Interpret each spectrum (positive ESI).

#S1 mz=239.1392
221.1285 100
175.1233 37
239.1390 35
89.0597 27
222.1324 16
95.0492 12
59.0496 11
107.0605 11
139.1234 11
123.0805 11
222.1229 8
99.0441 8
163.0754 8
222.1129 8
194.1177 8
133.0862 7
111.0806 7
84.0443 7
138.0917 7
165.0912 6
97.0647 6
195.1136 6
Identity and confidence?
Ion formula C12H19N2O3+; adduct and structure open. A better scan would help confirm this. Elutes at 2.2 min.
Peak assignments: 59.0496 = C3H7O+; 84.0443 = C4H6NO+; 95.0492 = C6H7O+; 97.0647 = C6H9O+; 99.0441 = C5H7O2+; 107.0605 = C6H7N2+; 111.0806 = C7H11O+; 123.0805 = C8H11O+; 138.0917 = C8H12NO+; 139.1234 = C8H15N2+; 163.0754 = C10H11O2+ (loss of C2H8N2O); 165.0912 = C10H13O2+ (loss of C2H6N2O); 175.1233 = C11H15N2+ (loss of CH2O2 + H2O); 194.1177 = C11H16NO2+ (loss of CH3NO); 195.1136 = C10H15N2O2+ (loss of C2H4O); 221.1285 = C12H17N2O2+ (loss of H2O); 222.1129 = C12H16NO3+ (loss of NH3); 239.1390 = precursor

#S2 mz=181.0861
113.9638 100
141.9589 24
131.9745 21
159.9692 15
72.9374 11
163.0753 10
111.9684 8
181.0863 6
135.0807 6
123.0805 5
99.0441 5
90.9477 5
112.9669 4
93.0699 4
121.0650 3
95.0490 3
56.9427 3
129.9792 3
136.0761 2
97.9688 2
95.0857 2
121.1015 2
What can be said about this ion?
Ion formula probably C10H13O3+. Some main peaks are unassigned, so the spectrum may be mixed. Elutes at 2.2 min.

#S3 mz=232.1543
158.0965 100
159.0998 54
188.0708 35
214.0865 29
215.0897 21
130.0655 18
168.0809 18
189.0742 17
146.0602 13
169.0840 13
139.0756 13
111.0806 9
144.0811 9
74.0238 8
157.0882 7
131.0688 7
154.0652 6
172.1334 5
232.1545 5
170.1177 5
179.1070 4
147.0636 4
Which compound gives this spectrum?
Ion formula C11H22NO4+; adduct and structure open. Some main peaks are unassigned, so the spectrum may be mixed. Elutes at 2.2 min.

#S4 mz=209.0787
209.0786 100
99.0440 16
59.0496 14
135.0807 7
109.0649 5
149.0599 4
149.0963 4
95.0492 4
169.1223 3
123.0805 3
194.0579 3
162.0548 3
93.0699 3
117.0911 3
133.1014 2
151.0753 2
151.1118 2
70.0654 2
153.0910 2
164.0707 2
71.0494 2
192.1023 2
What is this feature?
Fragments with one fitting formula: 123.0805 C8H11O+, 117.0911 C6H13O2+, 109.0649 C7H9O+, 99.0440 C5H7O2+, 95.0492 C6H7O+, 93.0699 C7H9+, 71.0494 C4H7O+, 70.0654 C4H8N+, 59.0496 C3H7O+. Possible markers: 70.0654 (proline immonium). No formula scored well. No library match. Elutes at 2.2 min.

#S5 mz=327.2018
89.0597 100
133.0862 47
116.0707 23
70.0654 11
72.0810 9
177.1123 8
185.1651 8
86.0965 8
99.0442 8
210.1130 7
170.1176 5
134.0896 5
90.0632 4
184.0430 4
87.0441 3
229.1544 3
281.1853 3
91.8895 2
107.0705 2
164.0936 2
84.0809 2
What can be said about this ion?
Fragments with one fitting formula: 170.1176 C9H16NO2+, 133.0862 C6H13O3+, 116.0707 C5H10NO2+, 99.0442 C5H7O2+, 89.0597 C4H9O2+, 86.0965 C5H12N+, 72.0810 C4H10N+, 70.0654 C4H8N+. Possible markers: 133.0862 (polyethylene glycol unit), 89.0597 (polyethylene glycol unit). No formula scored well. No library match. Elutes at 2.2 min.

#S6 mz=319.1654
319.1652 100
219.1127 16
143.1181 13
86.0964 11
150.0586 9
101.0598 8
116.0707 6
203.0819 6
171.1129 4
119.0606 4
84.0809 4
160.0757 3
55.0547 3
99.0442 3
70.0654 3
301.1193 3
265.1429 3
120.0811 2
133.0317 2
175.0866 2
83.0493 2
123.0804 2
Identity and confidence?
Ion formula probably C17H23N2O4+. Another ion of the same compound would help confirm this. Elutes at 2.2 min.
Peak assignments: 55.0547 = C4H7+; 70.0654 = C4H8N+; 83.0493 = C5H7O+; 84.0809 = C5H10N+; 86.0964 = C5H12N+; 99.0442 = C5H7O2+; 101.0598 = C5H9O2+; 116.0707 = C5H10NO2+; 119.0606 = C7H7N2+; 120.0811 = C8H10N+; 123.0804 = C8H11O+; 143.1181 = C7H15N2O+; 160.0757 = C10H10NO+; 171.1129 = C8H15N2O2+; 175.0866 = C10H11N2O+; 203.0819 = C11H11N2O2+; 219.1127 = C12H15N2O2+; 265.1429 = C15H21O4+ (loss of C2H2N2); 319.1652 = precursor

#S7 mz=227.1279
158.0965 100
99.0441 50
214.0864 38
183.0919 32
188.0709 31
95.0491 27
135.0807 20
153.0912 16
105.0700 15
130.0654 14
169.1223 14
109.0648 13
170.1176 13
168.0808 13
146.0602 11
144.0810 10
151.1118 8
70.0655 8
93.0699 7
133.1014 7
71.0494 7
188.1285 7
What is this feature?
Ion formula C12H19O4+; adduct and structure open. A better scan would help confirm this. Some main peaks are unassigned, so the spectrum may be mixed. Elutes at 2.3 min.

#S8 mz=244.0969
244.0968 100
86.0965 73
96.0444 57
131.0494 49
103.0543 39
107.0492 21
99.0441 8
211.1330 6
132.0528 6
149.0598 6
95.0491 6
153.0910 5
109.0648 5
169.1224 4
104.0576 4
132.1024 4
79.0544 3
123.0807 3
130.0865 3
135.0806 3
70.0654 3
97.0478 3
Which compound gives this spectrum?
Ion formula probably C14H14NO3+. Elutes at 2.3 min.
Structure candidates for C14H14NO3 [M]+, most likely first: 2-(3-hydroxypyridin-1-ium-1-yl)-3-phenylpropanoate, O=C(O)C(Cc1ccccc1)[n+]1cccc(O)c1: 0.38; none of these: 0.62
Peak assignments: 79.0544 = C6H7+; 95.0491 = C6H7O+; 96.0444 = C5H6NO+; 99.0441 = C5H7O2+; 103.0543 = C8H7+; 107.0492 = C7H7O+; 109.0648 = C7H9O+; 123.0807 = C8H11O+; 131.0494 = C9H7O+; 149.0598 = C9H9O2+ (loss of C5H5NO); 244.0968 = precursor

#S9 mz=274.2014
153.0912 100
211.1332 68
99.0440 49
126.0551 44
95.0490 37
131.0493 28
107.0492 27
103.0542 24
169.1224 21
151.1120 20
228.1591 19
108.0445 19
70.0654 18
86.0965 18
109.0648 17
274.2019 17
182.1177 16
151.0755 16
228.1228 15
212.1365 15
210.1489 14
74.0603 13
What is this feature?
Ion formula probably C14H28NO4+. A better scan would help confirm this. Elutes at 2.3 min.
Peak assignments: 70.0654 = C4H8N+; 74.0603 = C3H8NO+; 86.0965 = C5H12N+; 95.0490 = C6H7O+; 99.0440 = C5H7O2+; 103.0542 = C8H7+; 107.0492 = C7H7O+; 108.0445 = C6H6NO+; 109.0648 = C7H9O+; 126.0551 = C6H8NO2+; 131.0493 = C9H7O+; 169.1224 = C10H17O2+; 210.1489 = C12H20NO2+ (loss of C2H8O2); 211.1332 = C12H19O3+ (loss of C2H9NO); 228.1591 = C12H22NO3+ (loss of C2H6O); 274.2019 = precursor

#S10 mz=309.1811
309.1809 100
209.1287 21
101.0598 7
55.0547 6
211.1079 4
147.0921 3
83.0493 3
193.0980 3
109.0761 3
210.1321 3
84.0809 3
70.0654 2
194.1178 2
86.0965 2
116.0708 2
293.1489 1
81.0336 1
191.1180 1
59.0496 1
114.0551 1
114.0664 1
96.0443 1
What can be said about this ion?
Ion C16H25N2O4+, likely [M+H]+ of C16H24N2O4; structure open. A better scan would help confirm this. Elutes at 2.3 min.
Peak assignments: 55.0547 = C4H7+; 59.0496 = C3H7O+; 70.0654 = C4H8N+; 81.0336 = C5H5O+; 83.0493 = C5H7O+; 84.0809 = C5H10N+; 86.0965 = C5H12N+; 96.0443 = C5H6NO+; 101.0598 = C5H9O2+; 109.0761 = C6H9N2+; 114.0551 = C5H8NO2+; 116.0708 = C5H10NO2+; 147.0921 = C9H11N2+; 191.1180 = C11H15N2O+; 193.0980 = C10H13N2O2+; 194.1178 = C11H16NO2+; 209.1287 = C11H17N2O2+; 211.1079 = C10H15N2O3+ (loss of C6H10O); 293.1489 = C15H21N2O4+ (loss of CH4); 309.1809 = precursor

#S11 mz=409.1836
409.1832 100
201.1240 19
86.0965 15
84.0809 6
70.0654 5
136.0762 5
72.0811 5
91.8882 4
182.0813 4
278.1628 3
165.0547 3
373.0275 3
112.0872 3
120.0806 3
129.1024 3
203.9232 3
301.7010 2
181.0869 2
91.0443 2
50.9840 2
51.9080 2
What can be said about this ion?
Fragments with one fitting formula: 136.0762 C8H10NO+, 129.1024 C6H13N2O+, 120.0806 C8H10N+, 112.0872 C5H10N3+, 86.0965 C5H12N+, 84.0809 C5H10N+, 72.0811 C4H10N+, 70.0654 C4H8N+. Possible markers: 136.0762 (tyrosine immonium), 86.0965 (leucine or isoleucine immonium), 84.0809 (lysine or pipecolate immonium). No formula scored well. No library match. Elutes at 2.3 min.

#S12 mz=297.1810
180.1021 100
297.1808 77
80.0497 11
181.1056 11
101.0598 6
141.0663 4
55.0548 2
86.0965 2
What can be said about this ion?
Ion formula probably C15H25N2O4+. Elutes at 2.3 min.
Peak assignments: 80.0497 = C5H6N+; 101.0598 = C5H9O2+; 141.0663 = C6H9N2O2+; 180.1021 = C10H14NO2+; 297.1808 = precursor

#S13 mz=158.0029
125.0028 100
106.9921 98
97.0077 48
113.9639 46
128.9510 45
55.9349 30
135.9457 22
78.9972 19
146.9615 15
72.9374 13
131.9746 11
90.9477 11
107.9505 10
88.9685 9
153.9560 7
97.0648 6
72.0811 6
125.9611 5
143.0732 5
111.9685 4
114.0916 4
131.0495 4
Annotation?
Likely iron adduct ion: FeC5H10O2+. A better scan would help confirm this. Elutes at 2.3 min.

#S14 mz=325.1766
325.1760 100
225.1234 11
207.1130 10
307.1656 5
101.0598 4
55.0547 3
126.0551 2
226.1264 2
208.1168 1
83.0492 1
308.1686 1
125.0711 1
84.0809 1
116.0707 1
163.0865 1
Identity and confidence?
Ion formula probably C16H25N2O5+. A better scan would help confirm this. Elutes at 2.3 min.
Peak assignments: 55.0547 = C4H7+; 83.0492 = C5H7O+; 84.0809 = C5H10N+; 101.0598 = C5H9O2+; 116.0707 = C5H10NO2+; 125.0711 = C6H9N2O+; 126.0551 = C6H8NO2+; 163.0865 = C9H11N2O+; 207.1130 = C11H15N2O2+; 225.1234 = C11H17N2O3+; 307.1656 = C16H23N2O4+ (loss of H2O); 325.1760 = precursor

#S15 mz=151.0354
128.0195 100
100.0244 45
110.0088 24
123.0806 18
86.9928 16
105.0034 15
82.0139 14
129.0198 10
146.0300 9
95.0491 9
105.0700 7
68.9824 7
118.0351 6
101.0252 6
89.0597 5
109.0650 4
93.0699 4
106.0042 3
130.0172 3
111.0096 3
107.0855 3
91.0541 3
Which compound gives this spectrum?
Likely magnesium adduct ion: MgC5H7N2O2+. Elutes at 2.3 min.

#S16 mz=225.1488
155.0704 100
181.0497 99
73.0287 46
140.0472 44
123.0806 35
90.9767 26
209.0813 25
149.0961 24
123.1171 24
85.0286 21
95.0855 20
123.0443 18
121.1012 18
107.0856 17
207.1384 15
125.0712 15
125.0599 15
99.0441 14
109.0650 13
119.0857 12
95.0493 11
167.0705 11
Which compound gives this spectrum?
Ion C13H21O3+, likely [M+H]+ of C13H20O3; structure open. Elutes at 2.3 min.
Peak assignments: 73.0287 = C3H5O2+; 85.0286 = C4H5O2+; 95.0493 = C6H7O+; 95.0855 = C7H11+; 99.0441 = C5H7O2+; 107.0856 = C8H11+; 109.0650 = C7H9O+; 119.0857 = C9H11+; 121.1012 = C9H13+; 123.0443 = C7H7O2+; 123.0806 = C8H11O+; 123.1171 = C9H15+; 125.0599 = C7H9O2+; 140.0472 = C7H8O3+•; 149.0961 = C10H13O+ (loss of C3H8O2); 155.0704 = C8H11O3+ (loss of C5H10); 167.0705 = C9H11O3+ (loss of C4H10); 207.1384 = C13H19O2+ (loss of H2O)

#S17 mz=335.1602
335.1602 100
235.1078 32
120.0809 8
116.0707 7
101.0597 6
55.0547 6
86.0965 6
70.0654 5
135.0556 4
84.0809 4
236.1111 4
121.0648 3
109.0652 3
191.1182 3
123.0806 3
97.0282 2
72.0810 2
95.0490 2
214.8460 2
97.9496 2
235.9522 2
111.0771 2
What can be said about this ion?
Ion formula probably C17H23N2O5+. Another ion of the same compound would help confirm this. Elutes at 2.4 min.
Peak assignments: 55.0547 = C4H7+; 70.0654 = C4H8N+; 72.0810 = C4H10N+; 84.0809 = C5H10N+; 86.0965 = C5H12N+; 95.0490 = C6H7O+; 97.0282 = C5H5O2+; 101.0597 = C5H9O2+; 109.0652 = C7H9O+; 116.0707 = C5H10NO2+; 120.0809 = C8H10N+; 121.0648 = C8H9O+; 123.0806 = C8H11O+; 135.0556 = C7H7N2O+; 191.1182 = C11H15N2O+; 235.1078 = C12H15N2O3+; 335.1602 = precursor

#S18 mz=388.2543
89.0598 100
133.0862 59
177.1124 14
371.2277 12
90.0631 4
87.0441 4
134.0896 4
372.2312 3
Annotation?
[M+NH4]+ of C16H34O9, probably Octaethylene glycol, OCCOCCOCCOCCOCCOCCOCCOCCO. Likely class: Organooxygen compounds. Elutes at 2.4 min.
Structure candidates for C16H34O9 [M+NH4]+, most likely first: Octaethylene glycol, OCCOCCOCCOCCOCCOCCOCCOCCO: 0.90; none of these: 0.10
Peak assignments: 89.0598 = C4H9O2+ (*CCOCCO); 133.0862 = C6H13O3+ (*CCOCCOCCO); 177.1124 = C8H17O4+ (*CCOCCOCCOCCO); 371.2277 = C16H35O9+ (loss of NH3)

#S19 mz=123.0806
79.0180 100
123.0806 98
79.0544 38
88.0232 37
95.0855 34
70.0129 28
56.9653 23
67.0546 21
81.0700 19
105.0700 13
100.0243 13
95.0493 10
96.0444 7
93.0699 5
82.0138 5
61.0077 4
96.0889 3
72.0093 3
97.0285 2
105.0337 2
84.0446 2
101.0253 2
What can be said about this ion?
Ion C8H11O+, likely [M+H]+ of C8H10O; structure open. Elutes at 2.4 min.
Peak assignments: 67.0546 = C5H7+ (loss of C3H4O); 79.0180 = C5H3O+ (loss of C3H8); 79.0544 = C6H7+ (loss of C2H4O); 81.0700 = C6H9+ (loss of C2H2O); 93.0699 = C7H9+ (loss of CH2O); 95.0493 = C6H7O+ (loss of C2H4); 95.0855 = C7H11+ (loss of CO); 105.0700 = C8H9+ (loss of H2O); 123.0806 = precursor

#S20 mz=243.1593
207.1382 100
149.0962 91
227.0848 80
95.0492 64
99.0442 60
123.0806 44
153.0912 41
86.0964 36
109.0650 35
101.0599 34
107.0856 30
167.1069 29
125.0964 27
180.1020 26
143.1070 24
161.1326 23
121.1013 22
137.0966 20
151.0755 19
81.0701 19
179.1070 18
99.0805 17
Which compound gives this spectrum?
Precursor loses 2 H2O to 207.1382. Fragments with one fitting formula: 143.1070 C8H15O2+, 137.0966 C9H13O+, 125.0964 C8H13O+, 123.0806 C8H11O+, 121.1013 C9H13+, 109.0650 C7H9O+, 107.0856 C8H11+, 101.0599 C5H9O2+, 99.0805 C6H11O+, 99.0442 C5H7O2+, 95.0492 C6H7O+, 86.0964 C5H12N+, 81.0701 C6H9+. Possible markers: 86.0964 (leucine or isoleucine immonium). No formula scored well. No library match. Elutes at 2.4 min.

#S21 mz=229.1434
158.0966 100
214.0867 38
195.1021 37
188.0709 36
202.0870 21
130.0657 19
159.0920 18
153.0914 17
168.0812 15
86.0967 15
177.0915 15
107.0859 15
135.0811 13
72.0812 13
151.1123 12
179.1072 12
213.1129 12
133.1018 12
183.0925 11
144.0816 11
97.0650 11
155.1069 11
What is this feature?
Fragments with one fitting formula: 159.0920 C10H11N2+, 158.0966 C11H12N+, 155.1069 C9H15O2+, 153.0914 C9H13O2+, 151.1123 C10H15O+, 130.0657 C9H8N+, 107.0859 C8H11+, 97.0650 C6H9O+, 86.0967 C5H12N+, 72.0812 C4H10N+. Possible markers: 159.0920 (tryptophan immonium), 130.0657 (indole methylene). No formula scored well. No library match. Elutes at 2.4 min.

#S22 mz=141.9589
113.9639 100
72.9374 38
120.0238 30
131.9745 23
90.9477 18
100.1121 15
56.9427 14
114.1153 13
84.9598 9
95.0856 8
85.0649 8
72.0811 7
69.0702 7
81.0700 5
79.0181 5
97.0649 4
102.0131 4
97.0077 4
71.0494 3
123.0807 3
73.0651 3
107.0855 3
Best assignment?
Reads as inorganic or metal-containing ion. Elutes at 2.4 min.

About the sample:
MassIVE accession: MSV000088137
